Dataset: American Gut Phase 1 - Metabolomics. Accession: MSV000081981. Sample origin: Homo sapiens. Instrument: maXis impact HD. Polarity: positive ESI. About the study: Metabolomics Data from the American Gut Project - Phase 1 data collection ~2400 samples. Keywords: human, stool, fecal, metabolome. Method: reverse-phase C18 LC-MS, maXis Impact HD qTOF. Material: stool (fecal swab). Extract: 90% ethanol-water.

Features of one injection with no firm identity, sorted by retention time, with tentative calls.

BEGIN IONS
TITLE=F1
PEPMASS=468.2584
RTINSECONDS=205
89.059 100 C4H9O2+
103.039 41 C4H7O3+
117.092 18
131.070 22 C6H11O3+
133.085 83 C6H13O3+
144.082 19
155.097 19
165.085 12
166.091 54
177.114 44 C11H15NO+•
188.101 30
195.095 23
207.123 16 C9H19O5+
210.113 37 C11H16NO3+
217.109 17 C13H15NO2+•
219.120 31
265.167 13 C15H23NO3+•
284.139 13
295.149 13
296.910 12
298.168 13
309.185 14 C21H25O2+
320.177 12 C22H24O2+•
349.181 13 C23H25O3+
461.184 14
461.271 29
461.768 17
465.255 21
END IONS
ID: Tentative composition C24H38NO8+. (p = 0.57)

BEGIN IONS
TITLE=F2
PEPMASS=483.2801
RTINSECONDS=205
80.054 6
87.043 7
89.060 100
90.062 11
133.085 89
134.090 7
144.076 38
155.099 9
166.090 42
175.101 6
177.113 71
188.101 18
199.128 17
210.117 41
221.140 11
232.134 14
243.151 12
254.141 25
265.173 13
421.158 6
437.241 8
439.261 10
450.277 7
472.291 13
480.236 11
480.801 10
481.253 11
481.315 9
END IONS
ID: Small ions: 144.076 C5H10N3O2+, 89.060 C4H9O2+, 87.043 C4H7O2+. Commonly read as 89.060 (polyethylene glycol unit), though other structures fit.

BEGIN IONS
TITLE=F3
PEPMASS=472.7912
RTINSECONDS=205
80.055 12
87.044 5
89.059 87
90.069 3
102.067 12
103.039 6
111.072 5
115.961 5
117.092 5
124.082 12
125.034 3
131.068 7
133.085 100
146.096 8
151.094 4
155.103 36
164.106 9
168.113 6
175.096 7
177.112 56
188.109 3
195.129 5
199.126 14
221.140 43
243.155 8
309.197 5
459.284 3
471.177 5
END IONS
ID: Small ions: 146.096 C10H12N+, 117.092 C6H13O2+, 103.039 C4H7O3+, 89.059 C4H9O2+. Commonly read as 89.059 (polyethylene glycol unit), though other structures fit.

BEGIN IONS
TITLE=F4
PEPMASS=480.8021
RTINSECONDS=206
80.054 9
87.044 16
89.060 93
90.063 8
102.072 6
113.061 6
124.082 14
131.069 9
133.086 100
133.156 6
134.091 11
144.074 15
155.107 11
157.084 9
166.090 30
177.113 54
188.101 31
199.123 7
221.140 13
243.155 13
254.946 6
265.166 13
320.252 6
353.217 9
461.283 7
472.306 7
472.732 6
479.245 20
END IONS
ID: Small ions: 155.107 C9H15O2+, 89.060 C4H9O2+, 87.044 C4H7O2+. Commonly read as 89.060 (polyethylene glycol unit), though other structures fit.

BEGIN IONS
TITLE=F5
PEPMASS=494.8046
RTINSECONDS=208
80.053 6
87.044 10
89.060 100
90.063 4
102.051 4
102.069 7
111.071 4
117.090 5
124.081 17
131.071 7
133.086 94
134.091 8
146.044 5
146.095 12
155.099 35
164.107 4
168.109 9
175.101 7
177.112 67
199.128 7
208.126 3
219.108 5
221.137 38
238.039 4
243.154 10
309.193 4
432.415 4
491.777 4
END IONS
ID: Small ions: 131.071 C6H11O3+, 89.060 C4H9O2+, 87.044 C4H7O2+. Commonly read as 89.060 (polyethylene glycol unit), though other structures fit.

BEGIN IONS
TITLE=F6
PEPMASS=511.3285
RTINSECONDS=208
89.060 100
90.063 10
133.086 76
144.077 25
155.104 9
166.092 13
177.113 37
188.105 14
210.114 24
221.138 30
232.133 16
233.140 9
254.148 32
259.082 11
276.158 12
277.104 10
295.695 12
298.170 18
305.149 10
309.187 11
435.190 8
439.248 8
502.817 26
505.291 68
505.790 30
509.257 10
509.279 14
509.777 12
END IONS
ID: Tentative composition C28H47O8+. This scan alone may not settle the call.

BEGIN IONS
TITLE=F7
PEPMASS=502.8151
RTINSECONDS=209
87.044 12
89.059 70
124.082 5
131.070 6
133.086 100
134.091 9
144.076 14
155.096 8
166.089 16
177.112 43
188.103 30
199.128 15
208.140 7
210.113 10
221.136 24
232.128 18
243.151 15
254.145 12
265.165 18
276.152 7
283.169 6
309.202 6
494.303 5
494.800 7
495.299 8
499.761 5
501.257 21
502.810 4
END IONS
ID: Small ions: 144.076 C5H10N3O2+, 133.086 C6H13O3+, 89.059 C4H9O2+, 87.044 C4H7O2+. Commonly read as 133.086 (polyethylene glycol unit), 89.059 (polyethylene glycol unit), though other structures fit.

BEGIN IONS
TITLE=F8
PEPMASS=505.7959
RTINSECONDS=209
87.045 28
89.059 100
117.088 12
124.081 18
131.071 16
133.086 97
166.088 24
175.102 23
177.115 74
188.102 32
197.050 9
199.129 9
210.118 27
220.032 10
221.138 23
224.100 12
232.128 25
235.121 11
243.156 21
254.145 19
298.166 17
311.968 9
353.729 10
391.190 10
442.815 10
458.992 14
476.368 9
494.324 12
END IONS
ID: Small ions: 89.059 C4H9O2+, 87.045 C4H7O2+. Commonly read as 89.059 (polyethylene glycol unit), though other structures fit.

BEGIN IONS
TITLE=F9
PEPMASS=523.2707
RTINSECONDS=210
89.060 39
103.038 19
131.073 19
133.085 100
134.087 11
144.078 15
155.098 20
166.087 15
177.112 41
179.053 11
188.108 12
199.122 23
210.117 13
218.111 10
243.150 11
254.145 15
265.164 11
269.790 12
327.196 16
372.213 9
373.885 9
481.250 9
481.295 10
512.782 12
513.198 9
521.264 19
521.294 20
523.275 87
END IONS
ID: Tentative composition C22H44NaO12+. Another ion of the same compound would help confirm this.

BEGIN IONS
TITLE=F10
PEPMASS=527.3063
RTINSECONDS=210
87.045 7 C4H7O2+
89.059 100 C4H9O2+
91.065 5
133.085 95 C6H13O3+
134.092 8
144.077 34
155.102 13
166.091 37
168.105 5
175.096 7 C8H15O4+
177.112 71 C8H17O4+
179.118 5
188.104 53
199.123 12
210.118 26
221.139 14 C10H21O5+
232.127 25
243.153 15
254.142 19
265.164 8 C12H25O6+
276.154 6
298.166 5
309.186 6
483.279 6 C22H43O11+ (C2H4O lost)
524.774 4
524.829 6
525.321 5
527.307 8 C24H47O12+ (precursor)
END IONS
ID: Tentative composition C24H47O12+. This scan alone may not settle the call. (p = 0.81)

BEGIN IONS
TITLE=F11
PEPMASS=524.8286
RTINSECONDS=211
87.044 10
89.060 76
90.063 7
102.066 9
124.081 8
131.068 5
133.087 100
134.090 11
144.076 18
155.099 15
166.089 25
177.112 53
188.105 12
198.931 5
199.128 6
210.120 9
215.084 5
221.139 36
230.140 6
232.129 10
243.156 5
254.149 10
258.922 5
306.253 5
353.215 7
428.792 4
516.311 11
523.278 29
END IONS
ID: Small ions: 133.087 C6H13O3+, 89.060 C4H9O2+, 87.044 C4H7O2+. Commonly read as 133.087 (polyethylene glycol unit), 89.060 (polyethylene glycol unit), though other structures fit.

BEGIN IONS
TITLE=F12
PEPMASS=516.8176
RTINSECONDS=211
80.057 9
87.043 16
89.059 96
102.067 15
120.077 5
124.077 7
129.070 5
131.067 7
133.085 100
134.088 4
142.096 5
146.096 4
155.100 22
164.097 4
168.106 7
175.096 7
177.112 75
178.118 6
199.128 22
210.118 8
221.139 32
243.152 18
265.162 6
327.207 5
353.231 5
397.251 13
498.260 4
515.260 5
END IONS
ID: Small ions: 89.059 C4H9O2+, 87.043 C4H7O2+. Commonly read as 89.059 (polyethylene glycol unit), though other structures fit.

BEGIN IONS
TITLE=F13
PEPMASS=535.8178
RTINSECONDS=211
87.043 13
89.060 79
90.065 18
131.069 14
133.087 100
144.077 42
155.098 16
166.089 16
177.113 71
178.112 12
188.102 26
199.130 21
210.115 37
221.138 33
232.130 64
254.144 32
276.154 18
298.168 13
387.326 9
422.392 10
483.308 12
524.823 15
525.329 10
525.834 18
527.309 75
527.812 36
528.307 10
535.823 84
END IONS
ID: Small ions: 89.060 C4H9O2+, 87.043 C4H7O2+. Commonly read as 89.060 (polyethylene glycol unit), though other structures fit.

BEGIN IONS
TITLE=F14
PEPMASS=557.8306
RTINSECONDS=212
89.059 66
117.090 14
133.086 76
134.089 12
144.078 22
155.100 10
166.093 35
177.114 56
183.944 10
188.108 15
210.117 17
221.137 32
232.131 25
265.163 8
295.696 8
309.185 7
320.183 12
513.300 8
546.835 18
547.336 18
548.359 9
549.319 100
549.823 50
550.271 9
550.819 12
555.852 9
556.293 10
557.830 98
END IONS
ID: Small ions: 133.086 C6H13O3+, 89.059 C4H9O2+. Commonly read as 133.086 (polyethylene glycol unit), 89.059 (polyethylene glycol unit), though other structures fit.

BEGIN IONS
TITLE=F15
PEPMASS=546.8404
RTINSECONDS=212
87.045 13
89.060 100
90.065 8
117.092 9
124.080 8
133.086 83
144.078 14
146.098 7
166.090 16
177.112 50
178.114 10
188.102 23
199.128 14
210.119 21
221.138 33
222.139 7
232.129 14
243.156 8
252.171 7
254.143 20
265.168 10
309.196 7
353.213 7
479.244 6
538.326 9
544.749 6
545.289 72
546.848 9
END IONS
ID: Small ions: 133.086 C6H13O3+, 89.060 C4H9O2+, 87.045 C4H7O2+. Commonly read as 133.086 (polyethylene glycol unit), 89.060 (polyethylene glycol unit), though other structures fit.
